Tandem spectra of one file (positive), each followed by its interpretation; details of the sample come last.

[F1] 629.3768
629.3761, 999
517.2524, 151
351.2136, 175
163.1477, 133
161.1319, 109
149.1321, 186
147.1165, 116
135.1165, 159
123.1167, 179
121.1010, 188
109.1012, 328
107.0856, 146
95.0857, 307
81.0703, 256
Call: Low-mass fragments fit 163.1477 C12H19+, 161.1319 C12H17+, 149.1321 C11H17+, 147.1165 C11H15+, 135.1165 C10H15+, 123.1167 C9H15+, 121.1010 C9H13+, 109.1012 C8H13+, 107.0856 C8H11+, 95.0857 C7H11+, 81.0703 C6H9+. Ranked ion formulas (unconfirmed): C47H49O+ (87% of fragment height). Retention 1239 s.

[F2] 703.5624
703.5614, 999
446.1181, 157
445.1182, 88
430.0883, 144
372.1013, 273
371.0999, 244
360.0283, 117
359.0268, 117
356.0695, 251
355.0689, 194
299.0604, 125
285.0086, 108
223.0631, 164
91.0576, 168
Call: Tentative composition C42H80KO5+. Another ion of the same compound would help confirm this. Retention 1234 s.

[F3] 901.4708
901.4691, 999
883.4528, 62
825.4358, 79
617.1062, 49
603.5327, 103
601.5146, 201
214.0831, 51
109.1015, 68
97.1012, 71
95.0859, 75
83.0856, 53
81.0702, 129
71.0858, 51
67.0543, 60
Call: Low-mass fragments fit 109.1015 C8H13+, 97.1012 C7H13+, 95.0859 C7H11+, 83.0856 C6H11+, 81.0702 C6H9+, 71.0858 C5H11+, 67.0543 C5H7+. Retention 1257 s.

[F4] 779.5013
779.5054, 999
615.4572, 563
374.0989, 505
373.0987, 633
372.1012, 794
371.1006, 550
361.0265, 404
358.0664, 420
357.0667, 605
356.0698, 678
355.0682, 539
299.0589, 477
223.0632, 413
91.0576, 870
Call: No confident match or formula. Retention 1270 s.

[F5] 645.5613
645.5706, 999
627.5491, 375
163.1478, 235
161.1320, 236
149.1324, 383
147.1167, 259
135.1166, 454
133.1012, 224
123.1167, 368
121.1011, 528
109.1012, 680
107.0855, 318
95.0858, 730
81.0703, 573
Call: Low-mass fragments fit 163.1478 C12H19+, 161.1320 C12H17+, 149.1324 C11H17+, 147.1167 C11H15+, 135.1166 C10H15+, 133.1012 C10H13+, 123.1167 C9H15+, 121.1011 C9H13+, 109.1012 C8H13+, 107.0855 C8H11+, 95.0858 C7H11+, 81.0703 C6H9+. Retention 1240 s.

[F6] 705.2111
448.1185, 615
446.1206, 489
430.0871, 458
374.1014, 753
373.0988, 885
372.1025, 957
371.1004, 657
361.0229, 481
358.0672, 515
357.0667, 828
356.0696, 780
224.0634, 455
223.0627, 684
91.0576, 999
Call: Not annotated. Retention 1237 s.

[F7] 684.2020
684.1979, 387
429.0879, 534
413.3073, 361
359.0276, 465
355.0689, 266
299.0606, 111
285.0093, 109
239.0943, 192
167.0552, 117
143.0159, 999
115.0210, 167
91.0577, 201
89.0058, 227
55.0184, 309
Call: Likely siloxane background ion. Estimated probability 0.95. Retention 1264 s.

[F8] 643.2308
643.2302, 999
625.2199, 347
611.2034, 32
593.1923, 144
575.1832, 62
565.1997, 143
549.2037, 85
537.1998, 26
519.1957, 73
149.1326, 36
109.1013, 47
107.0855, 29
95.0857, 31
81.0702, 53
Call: Precursor loses H2O to 625.2199. Low-mass fragments fit 149.1326 C11H17+, 109.1013 C8H13+, 107.0855 C8H11+, 95.0857 C7H11+, 81.0702 C6H9+. Retention 1252 s.

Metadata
Species: Solanum caavurana
Instrument: Q Exactive Plus
Preparation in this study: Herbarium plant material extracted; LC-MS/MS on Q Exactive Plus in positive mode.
Method: positive mode, Q Exactive Plus
Material: herbarium plant specimen
Title: RFA Herbarium Solanum samples 2018
Accession: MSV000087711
